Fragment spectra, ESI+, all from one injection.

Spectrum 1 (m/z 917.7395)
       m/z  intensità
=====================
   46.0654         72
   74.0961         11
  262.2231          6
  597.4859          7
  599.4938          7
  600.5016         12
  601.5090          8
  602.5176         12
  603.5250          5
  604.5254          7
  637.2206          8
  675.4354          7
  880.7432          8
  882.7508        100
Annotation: Low-mass fragments fit 74.0961 C4H12N+, 46.0654 C2H8N+. No formula scored well. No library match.

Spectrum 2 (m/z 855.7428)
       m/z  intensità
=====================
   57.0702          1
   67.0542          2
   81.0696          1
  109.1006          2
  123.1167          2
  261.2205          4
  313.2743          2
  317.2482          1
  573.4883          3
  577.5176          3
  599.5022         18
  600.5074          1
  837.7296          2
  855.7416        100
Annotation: Likely formula C55H98O6 ([M+H]+, ion C55H99O6+). Likely class: Glycerolipids. Confidence 0.89.
Fragment ions: 855.7416: C55H99O6+ (precursor); 599.5022: C39H67O4+; 577.5176: C37H69O4+; 573.4883: C37H65O4+; 317.2482: C21H33O2+; 313.2743: C19H37O3+; 261.2205: C18H29O+; 123.1167: C9H15+; 109.1006: C8H13+; 81.0696: C6H9+; 67.0542: C5H7+; 57.0702: C4H9+

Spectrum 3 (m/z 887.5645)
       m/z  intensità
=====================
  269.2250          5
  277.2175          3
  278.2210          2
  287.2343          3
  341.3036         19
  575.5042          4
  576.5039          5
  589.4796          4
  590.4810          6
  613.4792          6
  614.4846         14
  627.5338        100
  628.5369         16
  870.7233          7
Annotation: Likely formula C47H83O13P ([M+H]+, ion C47H84O13P+). Likely class: Glycerophospholipids. Confidence 0.73.
Fragment ions: 627.5338: C41H71O4+; 613.4792: C32H70O8P+; 575.5042: C37H67O4+

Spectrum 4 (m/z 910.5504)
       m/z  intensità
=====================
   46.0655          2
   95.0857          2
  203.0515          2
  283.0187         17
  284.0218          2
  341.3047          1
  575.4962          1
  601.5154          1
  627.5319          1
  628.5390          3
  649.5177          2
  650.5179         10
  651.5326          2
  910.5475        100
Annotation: Low-mass fragments fit 95.0857 C7H11+, 46.0655 C2H8N+. No formula scored well. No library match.

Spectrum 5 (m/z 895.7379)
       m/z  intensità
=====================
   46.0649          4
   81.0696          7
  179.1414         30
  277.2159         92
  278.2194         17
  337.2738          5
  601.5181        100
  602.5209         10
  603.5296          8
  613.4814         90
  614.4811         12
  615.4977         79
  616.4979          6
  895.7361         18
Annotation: Ion formula probably C55H100NaO7+.
Fragment ions: 895.7361: C55H100NaO7+ (precursor); 615.4977: C39H67O5+; 601.5181: C39H69O4+; 337.2738: C21H37O3+; 277.2159: C18H29O2+; 179.1414: C10H20NaO+; 81.0696: C6H9+

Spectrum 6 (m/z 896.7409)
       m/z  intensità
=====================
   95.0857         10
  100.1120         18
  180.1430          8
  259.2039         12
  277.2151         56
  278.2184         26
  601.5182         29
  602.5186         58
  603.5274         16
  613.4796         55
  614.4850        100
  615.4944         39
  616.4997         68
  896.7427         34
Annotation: Low-mass fragments fit 100.1120 C6H14N+, 95.0857 C7H11+. No formula scored well. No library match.

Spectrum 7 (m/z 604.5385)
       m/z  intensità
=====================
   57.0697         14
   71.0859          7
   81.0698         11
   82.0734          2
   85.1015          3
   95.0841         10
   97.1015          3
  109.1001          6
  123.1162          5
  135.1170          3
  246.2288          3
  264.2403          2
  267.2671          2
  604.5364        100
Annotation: Low-mass fragments fit 135.1170 C10H15+, 123.1162 C9H15+, 97.1015 C7H13+, 85.1015 C6H13+, 81.0698 C6H9+, 71.0859 C5H11+, 57.0697 C4H9+. No formula scored well. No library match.

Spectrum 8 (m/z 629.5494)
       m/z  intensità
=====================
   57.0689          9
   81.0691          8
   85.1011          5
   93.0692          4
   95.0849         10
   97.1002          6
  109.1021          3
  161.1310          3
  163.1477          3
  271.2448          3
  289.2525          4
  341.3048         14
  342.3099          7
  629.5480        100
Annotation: Low-mass fragments fit 163.1477 C12H19+, 85.1011 C6H13+. No formula scored well. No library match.

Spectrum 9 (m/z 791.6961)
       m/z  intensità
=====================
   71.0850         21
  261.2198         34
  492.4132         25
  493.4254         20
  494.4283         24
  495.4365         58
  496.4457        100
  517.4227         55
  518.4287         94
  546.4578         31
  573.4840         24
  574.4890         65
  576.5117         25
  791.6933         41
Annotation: Low-mass fragments fit 71.0850 C5H11+. No formula scored well. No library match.

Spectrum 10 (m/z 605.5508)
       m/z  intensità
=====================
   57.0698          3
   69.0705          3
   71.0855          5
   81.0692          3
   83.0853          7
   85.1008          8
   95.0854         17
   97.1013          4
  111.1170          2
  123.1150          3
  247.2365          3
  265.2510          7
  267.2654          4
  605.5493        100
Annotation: Ion formula probably C39H73O4+.
Fragment ions: 605.5493: C39H73O4+ (precursor); 111.1170: C8H15+; 97.1013: C7H13+; 95.0854: C7H11+; 85.1008: C6H13+; 83.0853: C6H11+; 81.0692: C6H9+; 71.0855: C5H11+; 69.0705: C5H9+; 57.0698: C4H9+

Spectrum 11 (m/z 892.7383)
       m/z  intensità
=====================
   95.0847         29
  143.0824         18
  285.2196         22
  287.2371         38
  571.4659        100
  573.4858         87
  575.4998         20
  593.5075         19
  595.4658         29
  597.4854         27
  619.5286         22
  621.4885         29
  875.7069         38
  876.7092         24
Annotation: Ion formula probably C57H98NO6+.

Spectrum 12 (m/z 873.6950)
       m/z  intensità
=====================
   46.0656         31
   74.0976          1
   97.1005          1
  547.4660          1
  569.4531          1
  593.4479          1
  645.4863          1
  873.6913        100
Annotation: Ion formula C55H94NaO6+; adduct and structure open. Another ion of the same compound would help confirm this.

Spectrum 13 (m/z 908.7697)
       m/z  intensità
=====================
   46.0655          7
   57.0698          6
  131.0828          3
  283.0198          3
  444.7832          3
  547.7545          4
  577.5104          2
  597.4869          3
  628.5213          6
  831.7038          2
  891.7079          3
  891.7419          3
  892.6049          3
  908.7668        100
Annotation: Losses from the precursor: NH3 to 891.7419. Low-mass fragments fit 57.0698 C4H9+, 46.0655 C2H8N+. No formula scored well. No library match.

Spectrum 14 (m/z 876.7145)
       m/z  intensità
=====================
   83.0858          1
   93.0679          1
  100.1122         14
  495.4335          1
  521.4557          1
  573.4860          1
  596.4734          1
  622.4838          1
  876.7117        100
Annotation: Low-mass fragments fit 100.1122 C6H14N+, 83.0858 C6H11+. No formula scored well. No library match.

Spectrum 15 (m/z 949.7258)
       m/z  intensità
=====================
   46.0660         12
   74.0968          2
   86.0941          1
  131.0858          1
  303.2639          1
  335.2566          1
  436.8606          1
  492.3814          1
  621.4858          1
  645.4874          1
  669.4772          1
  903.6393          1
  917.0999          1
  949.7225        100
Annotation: Low-mass fragments fit 131.0858 C10H11+, 74.0968 C4H12N+. No formula scored well. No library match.

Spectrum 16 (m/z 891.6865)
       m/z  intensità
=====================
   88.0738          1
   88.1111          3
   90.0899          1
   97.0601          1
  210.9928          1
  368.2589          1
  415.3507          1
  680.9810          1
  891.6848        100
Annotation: Ion formula C55H96KO6+; adduct and structure open. Another ion of the same compound would help confirm this.

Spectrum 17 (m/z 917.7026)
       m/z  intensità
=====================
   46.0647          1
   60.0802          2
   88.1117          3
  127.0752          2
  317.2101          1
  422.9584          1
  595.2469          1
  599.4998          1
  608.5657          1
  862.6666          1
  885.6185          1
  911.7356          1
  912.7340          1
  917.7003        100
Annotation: Low-mass fragments fit 127.0752 C7H11O2+, 88.1117 C5H14N+, 46.0647 C2H8N+. No formula scored well. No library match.

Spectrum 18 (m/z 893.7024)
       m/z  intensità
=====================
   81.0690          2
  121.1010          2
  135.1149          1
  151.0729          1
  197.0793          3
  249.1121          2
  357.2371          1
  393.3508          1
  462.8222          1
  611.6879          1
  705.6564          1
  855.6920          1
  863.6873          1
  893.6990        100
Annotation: Losses from the precursor: CH2O to 863.6873. Low-mass fragments fit 121.1010 C9H13+. No formula scored well. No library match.

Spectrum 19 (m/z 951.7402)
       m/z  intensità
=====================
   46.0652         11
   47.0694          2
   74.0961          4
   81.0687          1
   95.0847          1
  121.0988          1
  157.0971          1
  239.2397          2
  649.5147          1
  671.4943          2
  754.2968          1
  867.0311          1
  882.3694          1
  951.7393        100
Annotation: Low-mass fragments fit 157.0971 C7H13N2O2+, 74.0961 C4H12N+, 46.0652 C2H8N+. No formula scored well. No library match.

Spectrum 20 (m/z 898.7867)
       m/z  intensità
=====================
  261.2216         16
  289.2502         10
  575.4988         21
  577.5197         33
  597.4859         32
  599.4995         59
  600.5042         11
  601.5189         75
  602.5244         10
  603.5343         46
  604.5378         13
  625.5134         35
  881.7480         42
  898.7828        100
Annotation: Ion formula C57H104NO6+; adduct and structure open.

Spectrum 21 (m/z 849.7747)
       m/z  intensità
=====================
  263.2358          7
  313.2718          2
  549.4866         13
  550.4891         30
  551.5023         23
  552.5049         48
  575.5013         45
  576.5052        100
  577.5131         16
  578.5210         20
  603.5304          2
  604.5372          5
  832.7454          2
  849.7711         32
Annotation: Ion formula C53H102NO6+; adduct and structure open. What was isolated is the M+1 isotope of that ion.

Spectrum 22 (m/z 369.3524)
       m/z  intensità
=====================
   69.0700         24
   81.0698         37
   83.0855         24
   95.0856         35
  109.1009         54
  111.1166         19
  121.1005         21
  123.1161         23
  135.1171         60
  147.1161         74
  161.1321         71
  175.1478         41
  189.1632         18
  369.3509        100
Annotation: [M+H-2H2O]+ of C27H48O2; a weak lead is 5-beta-cholestan-3-beta,6-beta-diol, CC(C)CCCC(C)C1CCC2C3CC(O)C4CC(O)CCC4(C)C3CCC12C or something close to it. Likely class: Steroids and steroid derivatives. Confidence 0.68.
Fragment ions: 369.3509: C27H45+ (precursor); 189.1632: C14H21+ (C13H24 lost); 175.1478: C13H19+ (C14H26 lost); 161.1321: C12H17+; 147.1161: C11H15+; 135.1171: C10H15+; 123.1161: C9H15+; 121.1005: C9H13+; 111.1166: C8H15+; 109.1009: C8H13+; 95.0856: C7H11+; 83.0855: C6H11+; 81.0698: C6H9+; 69.0700: C5H9+
Possible structures (probability): 0.30 Cholesterol, CC(C)CCCC(C)C1CCC2C3CC=C4CC(O)CCC4(C)C3CCC12C as [M+H-H2O]+; 0.05 5-beta-cholestan-3-beta,6-beta-diol, CC(C)CCCC(C)C1CCC2C3CC(O)C4CC(O)CCC4(C)C3CCC12C as [M+H-2H2O]+; 0.65 none of these

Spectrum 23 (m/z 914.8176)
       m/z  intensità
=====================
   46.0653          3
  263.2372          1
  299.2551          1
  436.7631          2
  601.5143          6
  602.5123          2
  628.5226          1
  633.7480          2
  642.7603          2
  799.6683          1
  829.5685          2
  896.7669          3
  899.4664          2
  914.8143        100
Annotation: Ion formula probably C58H108NO6+.

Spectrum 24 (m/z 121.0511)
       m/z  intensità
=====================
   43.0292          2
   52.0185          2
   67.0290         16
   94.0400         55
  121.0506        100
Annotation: Likely Purine, c1ncc2nc[nH]c2n1 (C5H4N4, [M+H]+). Confidence 0.86.
Fragment ions: 121.0506: C5H5N4+ (precursor); 94.0400: C4H4N3+ (HCN lost); 67.0290: C3H3N2+ (C2H2N2 lost); 52.0185: C3H2N+ (C2H3N3 lost)
Possible structures for C5H4N4 [M+H]+ (probability): 0.86 Purine, c1ncc2nc[nH]c2n1; 0.14 none of these

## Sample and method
Organism or sample type: Homo sapiens
MS platform: 6545 Q-TOF LC/MS
This injection: dose: 40 uL injection
Data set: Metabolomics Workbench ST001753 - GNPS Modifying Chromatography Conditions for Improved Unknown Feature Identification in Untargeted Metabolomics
